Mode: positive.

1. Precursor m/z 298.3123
**major (25-100%)** 298.313 [C19H40NO+ precursor]; 256.265 [C16H34NO+ (C3H6 lost)]
**moderate (5-25%)** 257.269
**minor (0-5%)** 116.108 [C6H14NO+]; 102.092 [C5H12NO+]; 280.305; 144.137; 238.258; 296.293; 258.271; 88.078
Best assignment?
Likely formula C19H39NO ([M+H]+, ion C19H40NO+). Likely class: Fatty Acyls. Observed at 9.3 min.
Candidates for C19H39NO [M+H]+, with the chance of each: 0.15 Hexadecanoic acid propylamide, CCCCCCCCCCCCCCCC(=O)NCCC | 0.09 Palmitoylisopropylamide, CCCCCCCCCCCCCCCC(=O)NC(C)C | 0.76 none of these

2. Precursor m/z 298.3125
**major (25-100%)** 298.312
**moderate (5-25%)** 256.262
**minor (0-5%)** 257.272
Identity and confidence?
The ion is C19H40NO+. A better scan would help confirm this. Observed at 9.3 min.

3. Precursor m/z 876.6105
**major (25-100%)** 262.255 [C18H32N+]; 516.481 [C34H62NO2+]; 534.491 [C34H64NO3+]
**moderate (5-25%)** 517.484; 263.258; 535.496; 696.546 [C40H74NO8+]; 858.601 [C46H84NO13+ (H2O lost)]; 280.265 [C18H34NO+]; 518.494 [C34H64NO2+]; 504.482 [C33H62NO2+]; 859.604; 272.261 [C16H34NO2+]; 250.255 [C17H32N+]; 245.229 [C18H29+]; 697.549; 233.228 [C17H29+]
**minor (0-5%)** 519.501
What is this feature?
Tentatively the lipid Hex2Cer 34:2;O3 (C46H85NO14, [M+H]+). Observed at 9.5 min.

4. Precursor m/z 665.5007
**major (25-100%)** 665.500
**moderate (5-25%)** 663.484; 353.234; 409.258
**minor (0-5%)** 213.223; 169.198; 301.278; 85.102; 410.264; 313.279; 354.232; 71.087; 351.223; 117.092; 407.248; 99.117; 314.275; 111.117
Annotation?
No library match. No confident formula. Low-mass fragments fit 85.102 C6H13+, 71.087 C5H11+. Observed at 9.5 min.

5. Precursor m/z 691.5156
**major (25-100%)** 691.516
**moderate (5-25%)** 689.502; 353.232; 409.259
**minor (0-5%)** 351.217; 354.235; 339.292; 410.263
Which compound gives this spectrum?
Best ion formula, uncertain: C39H72NaO8+. Observed at 9.5 min.

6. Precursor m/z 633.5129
**major (25-100%)** 633.514 [C37H70NaO6+ precursor]; 277.218 [C18H29O2+]; 339.291 [C21H39O3+]; 615.499 [C37H68NaO5+ (H2O lost)]; 147.116 [C11H15+]; 351.257 [C21H35O4+]
**moderate (5-25%)** 135.118 [C10H15+]; 121.102 [C9H13+]; 278.221; 265.253 [C18H33O+]; 340.294; 616.505; 493.435; 493.400; 109.103 [C8H13+]; 95.086 [C7H11+]; 123.118 [C9H15+]; 631.492
Identity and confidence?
Best ion formula, uncertain: C37H70NaO6+. A better scan would help confirm this. Observed at 9.6 min.

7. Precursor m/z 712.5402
**major (25-100%)** 260.239 [C18H30N+]; 573.492 [C37H65O4+]
**moderate (5-25%)** 261.242; 532.476 [C34H62NO3+]; 278.250 [C18H32NO+]; 514.463 [C34H60NO2+]; 574.492; 231.212 [C17H27+]; 533.479 [C31H65O6+]; 248.239 [C17H30N+]; 243.212 [C18H27+]; 694.528 [C40H72NO8+ (H2O lost)]; 502.467 [C33H60NO2+]; 575.503 [C37H67O4+]; 516.477 [C34H62NO2+]; 515.467
**minor (0-5%)** 695.534; 272.263
Identity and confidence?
Tentatively the lipid HexCer 34:3;O3 (C40H73NO9, [M+H]+). Observed at 9.6 min.

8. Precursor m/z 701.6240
**major (25-100%)** 384.328 [C26H42NO+]; 401.356 [C26H45N2O+]; 665.600 [C44H77N2O2+ (2 H2O lost)]; 577.522 [C37H69O4+]; 385.332
**moderate (5-25%)** 575.510; 666.601; 402.359; 367.250 [C24H33NO2+•]; 184.076 [C12H10NO+]; 578.534; 699.482; 576.510 [C37H68O4+•]; 355.301 [C25H39O+]; 423.274; 262.255 [C18H32N+]; 531.405; 601.523 [C39H69O4+]
Best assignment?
Best ion formula, uncertain: C44H81N2O4+. Observed at 9.6 min.
Candidates for C44H80N2O4 [M+H]+, with the chance of each: 0.28 CCCCCCC(O)CCCCCCCCCCC(=O)NCc1cccc(CNC(=O)CCCCCCCCCCC(O)CCCCCC)c1 | 0.17 CCCCCCC(O)CCCCCCCCCCC(=O)NCc1ccc(CNC(=O)CCCCCCCCCCC(O)CCCCCC)cc1 | 0.03 CCCCCCCC(O)CCCCCCCCCC(=O)NCc1cccc(CNC(=O)CCCCCCCCCC(O)CCCCCCC)c1 | 0.52 none of these

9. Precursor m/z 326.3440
**major (25-100%)** 326.344 [C21H44NO+ precursor]
**moderate (5-25%)** 284.296 [C18H38NO+ (C3H6 lost)]; 324.328
**minor (0-5%)** 74.062; 285.299
What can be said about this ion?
Likely formula C21H43NO ([M+H]+, ion C21H44NO+). Observed at 9.8 min.

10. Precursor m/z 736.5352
**major (25-100%)** 736.537 [C40H75NNaO9+ precursor]
**moderate (5-25%)** 595.474
**minor (0-5%)** 596.477; 335.259; 592.505; 597.484 [C37H66NaO4+]; 108.085; 175.134 [C9H19O3+]; 575.498 [C35H68NaO4+]; 89.061; 554.516 [C34H68NO4+]; 184.072; 315.293 [C22H37N+•]; 117.094; 257.250 [C16H33O2+]; 734.528; 147.105 [C10H13N+•]; 574.495
Annotation?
Tentatively the lipid HexCer 34:2;O3 (C40H75NO9, [M+Na]+). This ion alone may not settle the call. Observed at 10.0 min.

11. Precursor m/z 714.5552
**major (25-100%)** 262.254 [C18H32N+]
**moderate (5-25%)** 516.481 [C34H62NO2+]; 263.258; 534.491 [C34H64NO3+]; 280.265 [C18H34NO+]; 250.254 [C17H32N+]; 517.484; 696.544 [C40H74NO8+ (H2O lost)]; 535.494; 504.480 [C33H62NO2+]; 518.494 [C34H64NO2+]; 272.260 [C16H34NO2+]
**minor (0-5%)** 245.227 [C18H29+]; 233.228 [C17H29+]; 697.548
Which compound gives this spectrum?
Tentatively the lipid HexCer 34:2;O3 (C40H75NO9, [M+H]+). Observed at 10.0 min.

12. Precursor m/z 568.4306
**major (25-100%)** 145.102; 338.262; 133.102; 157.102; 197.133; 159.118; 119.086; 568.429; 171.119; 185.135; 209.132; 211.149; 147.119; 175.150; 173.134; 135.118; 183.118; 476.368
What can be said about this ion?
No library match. No confident formula. Low-mass fragments fit 173.134 C13H17+, 159.118 C12H15+, 157.102 C12H13+, 145.102 C11H13+, 135.118 C10H15+, 133.102 C10H13+, 119.086 C9H11+. Observed at 10.0 min.

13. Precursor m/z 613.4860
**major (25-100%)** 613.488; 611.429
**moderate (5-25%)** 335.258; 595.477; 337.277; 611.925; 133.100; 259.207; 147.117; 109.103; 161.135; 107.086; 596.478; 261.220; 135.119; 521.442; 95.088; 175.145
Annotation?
The ion is C39H65O5+. Observed at 10.2 min.

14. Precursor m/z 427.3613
**major (25-100%)** 165.092 [C10H13O2+]
**moderate (5-25%)** 167.072; 166.095; 191.107 [C12H15O2+]; 205.124 [C13H17O2+]; 95.085 [C7H11+]; 149.097 [C10H13O+]; 177.089; 123.118 [C9H15+]; 165.057; 81.071 [C6H9+]; 109.100; 137.060 [C8H9O2+]; 219.139 [C14H19O2+]; 207.101; 163.113 [C11H15O+]; 137.099; 151.077 [C9H11O2+]
Identity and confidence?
Best ion formula, uncertain: C29H47O2+. A better scan would help confirm this. Observed at 10.3 min.
Candidates for C29H46O2 [M+H]+, with the chance of each: 0.16 CC(C)=CCCC(C)=CCCC(C)CCCC1(C)CCc2c(C)c(O)c(C)c(C)c2O1 | 0.09 Cc1c(C)c2c(c(C)c1O)CCC(C)(CCCC(C)CC=CC(C)C=CCC(C)C)O2 | 0.03 C=CC(C(C)CCC=C(C)CCCC(C)C)C1(C)CCc2c(C)c(O)c(C)c(C)c2O1 | 0.72 none of these

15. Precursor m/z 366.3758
**major (25-100%)** 144.140 [C8H18NO+]
**moderate (5-25%)** 366.377 [C24H48NO+ precursor]; 135.118 [C10H15+]; 128.107 [C7H14NO+]; 83.086 [C6H11+]; 111.081 [C7H11O+]; 95.084; 349.348 [C24H45O+ (NH3 lost)]; 163.149 [C12H19+]; 145.144; 100.076 [C5H10NO+]; 125.096 [C8H13O+]; 97.064 [C6H9O+]; 149.133 [C11H17+]; 139.113 [C9H15O+]; 109.101 [C8H13+]; 121.102 [C9H13+]; 153.130
Which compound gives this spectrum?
The ion is C24H48NO+. Observed at 10.4 min.

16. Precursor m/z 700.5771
**major (25-100%)** 520.513 [C34H66NO2+]; 521.516; 577.522 [C37H69O4+]; 282.280 [C18H36NO+]; 538.526; 184.075 [C12H10NO+]
**moderate (5-25%)** 575.509 [C37H67O4+]; 262.255 [C18H32N+]; 539.527; 300.293 [C18H38NO2+]; 578.527; 522.521; 256.266 [C16H34NO+]; 264.270 [C18H34N+]; 559.479; 283.285; 576.508; 573.491 [C37H65O4+]
Annotation?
Tentatively the lipid HexCer 34:1;O2 (C40H77NO8, [M+H]+). Observed at 10.4 min.

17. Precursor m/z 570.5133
**major (25-100%)** 552.501 [C34H66NO4+ (H2O lost)]; 280.266 [C18H34NO+]; 262.255 [C18H32N+]; 298.276 [C18H36NO2+]; 553.506; 534.489 [C34H64NO3+ (2 H2O lost)]
**moderate (5-25%)** 263.244; 299.279; 272.260 [C16H34NO2+]; 281.270; 567.907; 535.497; 567.400; 245.228 [C18H29+]; 550.523; 250.255 [C17H32N+]; 316.286 [C18H38NO3+]; 570.512 [C34H68NO5+ precursor]
Best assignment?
Likely formula C34H67NO5 ([M+H]+, ion C34H68NO5+). Observed at 10.4 min.

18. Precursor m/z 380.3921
**major (25-100%)** 380.393; 156.139 [C9H18NO+]
**minor (0-5%)** 306.321; 139.135; 157.144; 352.399; 72.043; 378.390
Annotation?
Best ion formula, uncertain: C25H50NO+. A better scan would help confirm this. Observed at 10.4 min.

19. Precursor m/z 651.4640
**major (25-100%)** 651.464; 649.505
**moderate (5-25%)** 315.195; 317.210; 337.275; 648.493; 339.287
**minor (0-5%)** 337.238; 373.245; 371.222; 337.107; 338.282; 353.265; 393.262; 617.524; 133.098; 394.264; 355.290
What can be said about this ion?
Best ion formula, uncertain: C39H64NaO6+. A better scan would help confirm this. Observed at 10.4 min.

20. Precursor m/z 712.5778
**major (25-100%)** 262.254 [C18H32N+]; 655.493
**moderate (5-25%)** 263.258; 532.513 [C35H66NO2+]; 280.269; 164.010; 514.500 [C35H64NO+]; 595.480 [C35H65NO6+•]; 573.490; 656.496; 533.519; 547.476 [C35H63O4+]; 536.509 [C34H66NO3+]; 575.506 [C37H67O4+]; 569.450; 571.474; 710.481; 694.564 [C41H76NO7+ (H2O lost)]
Annotation?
Best ion formula, uncertain: C41H78NO8+. Likely class: Sphingolipids. Observed at 10.4 min.

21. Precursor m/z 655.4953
**major (25-100%)** 655.495 [C39H68NaO6+ precursor]
**moderate (5-25%)** 319.226; 375.253
**minor (0-5%)** 337.275; 301.213 [C18H30NaO2+]; 320.229; 376.257; 615.503 [C39H67O5+ (HNaO lost)]; 653.481; 339.288; 338.279; 359.256 [C21H36NaO3+]; 279.236; 335.262; 652.458; 340.298; 135.118 [C10H15+]
What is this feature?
Best ion formula, uncertain: C39H68NaO6+. Observed at 10.5 min.

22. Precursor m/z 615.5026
**major (25-100%)** 615.502 [C39H67O5+ precursor]
**moderate (5-25%)** 597.490 [C39H65O4+ (H2O lost)]; 523.455 [C36H59O2+ (C3H8O3 lost)]; 337.275 [C21H37O3+]; 261.223 [C18H29O+]
**minor (0-5%)** 95.087 [C7H11+]; 541.466 [C36H61O3+ (C3H6O2 lost)]; 121.102 [C9H13+]; 161.134 [C12H17+]; 335.261 [C21H35O3+]; 598.494; 503.380; 119.086 [C9H11+]; 149.134 [C11H17+]; 135.117 [C10H15+]; 189.165 [C14H21+]; 301.253 [C21H33O+]; 133.103
Identity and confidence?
Likely formula C39H66O5 ([M+H]+, ion C39H67O5+). Observed at 10.5 min.

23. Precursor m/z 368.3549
**major (25-100%)** 282.317 [C19H40N+ (C4H6O2 lost)]
**moderate (5-25%)** 326.346; 283.319
**minor (0-5%)** 312.323; 327.346; 308.334; 95.088; 296.292
What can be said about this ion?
The ion is C23H46NO2+. A better scan would help confirm this. Observed at 10.5 min.

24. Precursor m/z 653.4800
**major (25-100%)** 653.479 [C39H66NaO6+ precursor]
**moderate (5-25%)** 317.211
**minor (0-5%)** 373.238; 318.216; 651.463; 337.275 [C21H37O3+]; 374.243; 339.286 [C19H40NaO3+]; 315.197; 338.281; 335.257; 319.226
Which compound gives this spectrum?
Best ion formula, uncertain: C39H66NaO6+. Observed at 10.6 min.

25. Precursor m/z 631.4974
**major (25-100%)** 179.145 [C12H19O+]; 277.218 [C18H29O2+]; 337.275 [C21H37O3+]; 613.487 [C39H65O5+ (H2O lost)]; 351.254 [C21H35O4+]
**moderate (5-25%)** 338.280; 614.489; 278.221; 135.117 [C10H15+]; 99.081 [C6H11O+]; 151.112 [C10H15O+]; 161.133 [C12H17+]; 235.170 [C15H23O2+]; 352.259; 107.086 [C8H11+]; 121.103 [C9H13+]; 180.148; 149.134
What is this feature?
Best ion formula, uncertain: C39H67O6+. Observed at 10.6 min.

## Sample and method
Source given for the study: food metagenome
Mass spectrometer: maXis
Food category: food_source_plant
Method: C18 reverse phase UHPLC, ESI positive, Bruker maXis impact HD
Material: Pine_nuts_Pignolias
Setting: solid material, frozen
Extract: ethanol-water (19:1)
Dataset: GFOP - Food - Beverage - Data set 1
